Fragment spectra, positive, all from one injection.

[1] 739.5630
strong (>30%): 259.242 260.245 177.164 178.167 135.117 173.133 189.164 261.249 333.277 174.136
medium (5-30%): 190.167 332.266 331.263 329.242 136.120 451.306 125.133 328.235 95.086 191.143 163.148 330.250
Fragments with one fitting formula: 173.133 C13H17+, 163.148 C12H19+, 135.117 C10H15+, 125.133 C9H17+, 95.086 C7H11+. Formula: undetermined. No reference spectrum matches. tR 12.0 min.

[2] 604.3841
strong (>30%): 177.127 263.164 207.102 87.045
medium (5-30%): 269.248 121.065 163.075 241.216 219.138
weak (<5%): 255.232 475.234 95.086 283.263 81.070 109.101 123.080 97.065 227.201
[M+NH4]+ of C34H50O8, probably Cc1cc(CCC(=O)OCCOCCOCCOC(=O)CCc2cc(C)c(O)c(C(C)(C)C)c2)cc(C(C)(C)C)c1O. Likely class: Benzene and substituted derivatives. tR 12.1 min.
Peaks:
  87.045 C4H7O2+
  121.065 C8H9O+
  163.075 C10H11O2+
  177.127 C12H17O+
  207.102 C12H15O3+
  219.138 C14H19O2+
  241.216 C15H29O2+
  263.164 C16H23O3+
  269.248 C17H33O2+
Possible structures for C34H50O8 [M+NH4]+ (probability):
  Cc1cc(CCC(=O)OCCOCCOCCOC(=O)CCc2cc(C)c(O)c(C(C)(C)C)c2)cc(C(C)(C)C)c1O: 84%
  something else: 16%

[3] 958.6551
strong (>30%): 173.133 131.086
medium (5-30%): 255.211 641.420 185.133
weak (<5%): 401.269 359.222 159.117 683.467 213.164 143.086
Ion formula probably C62H88NO7+. tR 12.2 min.
Peaks:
  131.086 C10H11+
  173.133 C13H17+
  185.133 C14H17+
  255.211 C19H27+
  641.420 C42H57O5+
Possible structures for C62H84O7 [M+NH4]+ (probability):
  CC(C)c1ccc2c(c1)CCC1C(C)(C(=O)OCC(CO)(COC(=O)C3(C)CCCC4(C)c5ccccc5CCC34)COC(=O)C3(C)CCCC4(C)c5ccc(C(C)C)cc5CCC34)CCCC21C (in silico): 13%
  something else: 87%

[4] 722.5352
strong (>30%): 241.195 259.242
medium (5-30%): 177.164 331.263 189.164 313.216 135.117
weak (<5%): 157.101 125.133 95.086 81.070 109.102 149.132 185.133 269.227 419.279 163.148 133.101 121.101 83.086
Tentative formulas, best first: C45H72NO6+, score 0.66. Top candidate: [M+NH4]+ of C45H68O6. If C45H72NO6+: fragment formulas: 331.263 C22H35O2+, 313.216 C21H29O2+, 259.242 C19H31+, 241.195 C18H25+, 189.164 C14H21+, 177.164 C13H21+, 135.117 C10H15+. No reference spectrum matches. tR 12.2 min.

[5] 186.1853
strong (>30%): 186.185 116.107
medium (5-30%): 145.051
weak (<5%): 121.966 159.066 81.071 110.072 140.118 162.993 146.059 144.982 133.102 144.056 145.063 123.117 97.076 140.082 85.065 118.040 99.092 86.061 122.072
Ion formula probably C11H24NO+. The call may need more than this one scan. tR 12.3 min.
Peaks:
  81.071 C6H9+
  116.107 C6H14NO+ (C5H10 lost)
  186.185 precursor
Possible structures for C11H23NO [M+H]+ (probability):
  4-methyl-N-(2-methylbutyl)pentanamide, CCC(C)CNC(=O)CCC(C)C: 13%
  CCC(C)CNC(=O)C(C)C(C)C (in silico): 5%
  something else: 82%

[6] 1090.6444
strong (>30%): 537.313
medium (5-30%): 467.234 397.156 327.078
Ion formula probably C66H94NO8P2+. Another ion of the same compound would help confirm this. Much of the strong signal is not assigned to this ion. tR 12.4 min.

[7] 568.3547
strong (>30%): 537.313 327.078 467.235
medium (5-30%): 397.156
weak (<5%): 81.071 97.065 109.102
Mass differences fit CH5N to 537.313. Tentative formulas, best first: C34H51NO4P+, score 0.24. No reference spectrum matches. tR 12.4 min.

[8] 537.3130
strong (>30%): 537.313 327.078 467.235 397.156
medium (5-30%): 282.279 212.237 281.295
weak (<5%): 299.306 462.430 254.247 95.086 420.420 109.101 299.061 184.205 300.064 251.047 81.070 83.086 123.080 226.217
C33H46O4P+; most likely C33H45O4P as [M+H]+. No structure assigned. Likely class: Organic phosphoric acids and derivatives. tR 12.5 min.
Peaks:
  327.078 C18H16O4P+
  397.156 C23H26O4P+
  467.235 C28H36O4P+ (C5H10 lost)
  537.313 precursor
Possible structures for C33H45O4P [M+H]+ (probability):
  tris[4-(2-methylbutan-2-yl)phenyl] phosphate, CCC(C)(C)c1ccc(OP(=O)(Oc2ccc(C(C)(C)CC)cc2)Oc2ccc(C(C)(C)CC)cc2)cc1: 49%
  tris[2-(2-methylbutan-2-yl)phenyl] phosphate, CCC(C)(C)c1ccccc1OP(=O)(Oc1ccccc1C(C)(C)CC)Oc1ccccc1C(C)(C)CC: 3%
  tris(4-pentan-3-ylphenyl) phosphate, CCC(CC)c1ccc(OP(=O)(Oc2ccc(C(CC)CC)cc2)Oc2ccc(C(CC)CC)cc2)cc1: 3%
  something else: 45%

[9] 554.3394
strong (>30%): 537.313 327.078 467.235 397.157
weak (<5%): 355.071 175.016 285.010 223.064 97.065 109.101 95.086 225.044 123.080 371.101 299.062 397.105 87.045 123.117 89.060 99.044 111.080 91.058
Ion formula probably C33H49NO4P+. tR 12.5 min.
Peaks:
  327.078 C18H16O4P+
  397.157 C23H26O4P+
  467.235 C28H36O4P+ (C5H13N lost)
  537.313 C33H46O4P+ (NH3 lost)
Possible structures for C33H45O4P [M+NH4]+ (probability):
  tris[4-(2-methylbutan-2-yl)phenyl] phosphate, CCC(C)(C)c1ccc(OP(=O)(Oc2ccc(C(C)(C)CC)cc2)Oc2ccc(C(C)(C)CC)cc2)cc1: 46%
  tris(4-pentylphenyl) phosphate, CCCCCc1ccc(OP(=O)(Oc2ccc(CCCCC)cc2)Oc2ccc(CCCCC)cc2)cc1: 5%
  something else: 49%

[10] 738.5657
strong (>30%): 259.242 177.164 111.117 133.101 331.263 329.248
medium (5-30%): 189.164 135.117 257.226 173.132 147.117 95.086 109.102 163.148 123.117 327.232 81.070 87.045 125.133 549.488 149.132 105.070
Ion formula probably C46H76NO6+. This scan alone may not settle the call. tR 12.5 min.
Peaks:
  81.070 C6H9+
  87.045 C4H7O2+
  95.086 C7H11+
  105.070 C8H9+
  109.102 C8H13+
  111.117 C8H15+
  123.117 C9H15+
  125.133 C9H17+
  133.101 C10H13+
  135.117 C10H15+
  147.117 C11H15+
  149.132 C11H17+
  163.148 C12H19+
  173.132 C13H17+
  177.164 C13H21+
  189.164 C14H21+
  257.226 C19H29+
  259.242 C19H31+
  329.248 C22H33O2+
  331.263 C22H35O2+
  549.488 C35H65O4+
Possible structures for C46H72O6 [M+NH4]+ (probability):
  CC(C)C1=CC2=CCC3C(C)(C(=O)OCCOCCOCCOC(=O)C4(C)CCCC5(C)C6CCC(C(C)C)CC6=CCC45)CCCC3(C)C2CC1 (in silico): 11%
  something else: 89%

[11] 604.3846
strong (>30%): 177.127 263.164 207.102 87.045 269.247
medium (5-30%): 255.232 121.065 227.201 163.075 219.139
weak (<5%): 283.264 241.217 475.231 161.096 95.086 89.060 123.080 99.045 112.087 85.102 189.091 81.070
[M+NH4]+ of C34H50O8, probably Cc1cc(CCC(=O)OCCOCCOCCOC(=O)CCc2cc(C)c(O)c(C(C)(C)C)c2)cc(C(C)(C)C)c1O. Likely class: Benzene and substituted derivatives. tR 12.6 min.
Peaks:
  87.045 C4H7O2+
  121.065 C8H9O+
  163.075 C10H11O2+
  177.127 C12H17O+
  207.102 C12H15O3+
  219.139 C14H19O2+
  227.201 C14H27O2+
  241.217 C15H29O2+
  255.232 C16H31O2+
  263.164 C16H23O3+
  269.247 C17H33O2+
  283.264 C18H35O2+
Possible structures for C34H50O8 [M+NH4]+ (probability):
  Cc1cc(CCC(=O)OCCOCCOCCOC(=O)CCc2cc(C)c(O)c(C(C)(C)C)c2)cc(C(C)(C)C)c1O: 82%
  something else: 18%

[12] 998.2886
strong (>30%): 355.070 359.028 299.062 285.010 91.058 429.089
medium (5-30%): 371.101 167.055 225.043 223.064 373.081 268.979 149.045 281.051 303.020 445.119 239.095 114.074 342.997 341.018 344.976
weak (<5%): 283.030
Reads as siloxane background ion. tR 12.7 min.

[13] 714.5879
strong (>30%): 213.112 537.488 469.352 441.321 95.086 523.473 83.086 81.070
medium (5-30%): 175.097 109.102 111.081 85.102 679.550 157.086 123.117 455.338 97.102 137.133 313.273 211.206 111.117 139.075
Ion formula probably C41H80NO8+. tR 12.8 min.
Peaks:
  81.070 C6H9+
  83.086 C6H11+
  85.102 C6H13+
  95.086 C7H11+
  97.102 C7H13+
  109.102 C8H13+
  111.081 C7H11O+
  111.117 C8H15+
  123.117 C9H15+
  137.133 C10H17+
  139.075 C8H11O2+
  157.086 C8H13O3+
  175.097 C8H15O4+
  211.206 C14H27O+
  213.112 C11H17O4+
  441.321 C25H45O6+
  455.338 C26H47O6+
  469.352 C27H49O6+
  523.473 C33H63O4+
  537.488 C34H65O4+

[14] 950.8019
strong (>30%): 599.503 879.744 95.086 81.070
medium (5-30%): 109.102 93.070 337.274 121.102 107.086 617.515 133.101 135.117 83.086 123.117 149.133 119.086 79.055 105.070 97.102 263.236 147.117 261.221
Ion formula probably C57H108NO9+. tR 12.9 min.
Peaks:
  79.055 C6H7+
  81.070 C6H9+
  83.086 C6H11+
  93.070 C7H9+
  95.086 C7H11+
  97.102 C7H13+
  105.070 C8H9+
  107.086 C8H11+
  109.102 C8H13+
  119.086 C9H11+
  121.102 C9H13+
  123.117 C9H15+
  133.101 C10H13+
  135.117 C10H15+
  147.117 C11H15+
  149.133 C11H17+
  261.221 C18H29O+
  337.274 C21H37O3+
  617.515 C39H69O5+
  879.744 C57H99O6+ (H9NO3 lost)

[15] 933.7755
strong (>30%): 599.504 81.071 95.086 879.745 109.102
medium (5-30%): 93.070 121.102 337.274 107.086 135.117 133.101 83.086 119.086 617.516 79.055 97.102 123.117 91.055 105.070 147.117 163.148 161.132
Ion formula probably C57H105O9+. tR 12.9 min.
Peaks:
  79.055 C6H7+
  81.071 C6H9+
  83.086 C6H11+
  91.055 C7H7+
  93.070 C7H9+
  95.086 C7H11+
  97.102 C7H13+
  105.070 C8H9+
  107.086 C8H11+
  109.102 C8H13+
  119.086 C9H11+
  121.102 C9H13+
  123.117 C9H15+
  133.101 C10H13+
  135.117 C10H15+
  147.117 C11H15+
  161.132 C12H17+
  163.148 C12H19+
  337.274 C21H37O3+
  599.504 C39H67O4+
  617.516 C39H69O5+
  879.745 C57H99O6+ (3 H2O lost)

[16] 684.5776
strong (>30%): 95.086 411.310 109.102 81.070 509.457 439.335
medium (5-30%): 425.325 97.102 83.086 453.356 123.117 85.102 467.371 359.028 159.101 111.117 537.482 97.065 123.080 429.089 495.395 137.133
C40H78NO7+; most likely C40H74O7 as [M+NH4]+. No structure assigned. tR 13.0 min.
Peaks:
  81.070 C6H9+
  83.086 C6H11+
  85.102 C6H13+
  95.086 C7H11+
  97.065 C6H9O+
  97.102 C7H13+
  109.102 C8H13+
  111.117 C8H15+
  123.080 C8H11O+
  123.117 C9H15+
  137.133 C10H17+
  159.101 C8H15O3+
  509.457 C32H61O4+

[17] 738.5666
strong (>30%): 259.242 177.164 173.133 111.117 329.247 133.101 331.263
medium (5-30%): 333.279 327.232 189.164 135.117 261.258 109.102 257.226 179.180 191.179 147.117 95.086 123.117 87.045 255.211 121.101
C46H76NO6+; most likely C46H72O6 as [M+NH4]+. No structure assigned. This scan alone may not settle the call. tR 13.0 min.
Peaks:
  87.045 C4H7O2+
  95.086 C7H11+
  109.102 C8H13+
  111.117 C8H15+
  121.101 C9H13+
  123.117 C9H15+
  133.101 C10H13+
  135.117 C10H15+
  147.117 C11H15+
  173.133 C13H17+
  177.164 C13H21+
  179.180 C13H23+
  189.164 C14H21+
  191.179 C14H23+
  255.211 C19H27+
  257.226 C19H29+
  259.242 C19H31+
  261.258 C19H33+
  327.232 C22H31O2+
  329.247 C22H33O2+
  331.263 C22H35O2+
  333.279 C22H37O2+
Possible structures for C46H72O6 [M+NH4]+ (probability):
  CC(C)C1=CC2=CCC3C(C)(C(=O)OCCOCCOCCOC(=O)C4(C)CCCC5(C)C6CCC(C(C)C)CC6=CCC45)CCCC3(C)C2CC1 (in silico): 13%
  something else: 87%

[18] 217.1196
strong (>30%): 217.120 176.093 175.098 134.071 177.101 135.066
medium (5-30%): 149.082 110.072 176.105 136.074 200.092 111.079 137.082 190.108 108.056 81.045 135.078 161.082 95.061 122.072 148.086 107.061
Ion formula probably C10H13N6+. tR 13.0 min.
Peaks:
  81.045 C4H5N2+
  95.061 C5H7N2+
  107.061 C6H7N2+
  108.056 C5H6N3+
  110.072 C5H8N3+
  122.072 C6H8N3+ (C4H5N3 lost)
  134.071 C7H8N3+ (C3H5N3 lost)
  135.066 C6H7N4+ (C4H6N2 lost)
  135.078 C7H9N3+•
  136.074 C6H8N4+•
  137.082 C6H9N4+ (C4H4N2 lost)
  148.086 C8H10N3+ (C2H3N3 lost)
  149.082 C7H9N4+ (C3H4N2 lost)
  161.082 C8H9N4+ (C2H4N2 lost)
  175.098 C9H11N4+ (CH2N2 lost)
  176.093 C8H10N5+ (C2H3N lost)
  176.105 C9H12N4+•
  177.101 C8H11N5+•
  217.120 precursor

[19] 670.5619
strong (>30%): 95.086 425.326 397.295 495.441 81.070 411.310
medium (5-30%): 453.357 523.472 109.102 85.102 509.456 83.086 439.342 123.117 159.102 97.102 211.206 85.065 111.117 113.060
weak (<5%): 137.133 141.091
Ion formula probably C39H76NO7+. tR 13.0 min.
Peaks:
  81.070 C6H9+
  83.086 C6H11+
  85.065 C5H9O+
  85.102 C6H13+
  95.086 C7H11+
  97.102 C7H13+
  109.102 C8H13+
  111.117 C8H15+
  113.060 C6H9O2+
  123.117 C9H15+
  137.133 C10H17+
  141.091 C8H13O2+
  159.102 C8H15O3+
  211.206 C14H27O+
  397.295 C23H41O5+
  411.310 C24H43O5+
  425.326 C25H45O5+
  439.342 C26H47O5+
  453.357 C27H49O5+
  495.441 C31H59O4+
  509.456 C32H61O4+
  523.472 C33H63O4+

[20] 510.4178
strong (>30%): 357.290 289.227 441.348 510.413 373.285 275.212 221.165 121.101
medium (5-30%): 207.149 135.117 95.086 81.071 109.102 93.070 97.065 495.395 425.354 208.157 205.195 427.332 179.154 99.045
Fragments with one fitting formula: 135.117 C10H15+, 121.101 C9H13+, 109.102 C8H13+, 99.045 C5H7O2+, 97.065 C6H9O+, 93.070 C7H9+, 81.071 C6H9+. Formula: undetermined. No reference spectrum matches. tR 13.0 min.

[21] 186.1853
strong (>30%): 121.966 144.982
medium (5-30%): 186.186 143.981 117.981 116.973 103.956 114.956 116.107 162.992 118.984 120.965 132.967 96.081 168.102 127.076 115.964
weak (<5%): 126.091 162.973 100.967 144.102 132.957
Ion formula probably C11H24NO+. The call may need more than this one scan. tR 13.1 min.

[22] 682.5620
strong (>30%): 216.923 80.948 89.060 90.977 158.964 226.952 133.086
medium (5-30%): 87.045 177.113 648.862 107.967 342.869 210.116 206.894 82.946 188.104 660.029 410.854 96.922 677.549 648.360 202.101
Ion formula probably C40H76NO7+. Another ion of the same compound would help confirm this. Much of the strong signal is not assigned to this ion. tR 13.1 min.

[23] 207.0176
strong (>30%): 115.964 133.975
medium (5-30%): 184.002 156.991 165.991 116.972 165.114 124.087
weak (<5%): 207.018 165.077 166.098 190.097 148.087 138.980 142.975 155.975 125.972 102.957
Formula: undetermined. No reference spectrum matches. tR 13.1 min.

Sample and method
Species: Pseudo-nitzschia delicatissima
Mass spectrometer: Q Exactive
Preparation in this study: Cells extracted with 20% MeOH; supernatants enriched and desalted by PPL solid phase extraction. Q Exactive, top5 DDA MS/MS, positive mode.
Material: cell extract
Method: Q Exactive, positive mode, top5 DDA
Extract: 20% methanol
Dataset: Pseudonitzschia Cell Extracts 191228
Keywords: Pseudo-Nitzschia, Metabolomics, GNPS
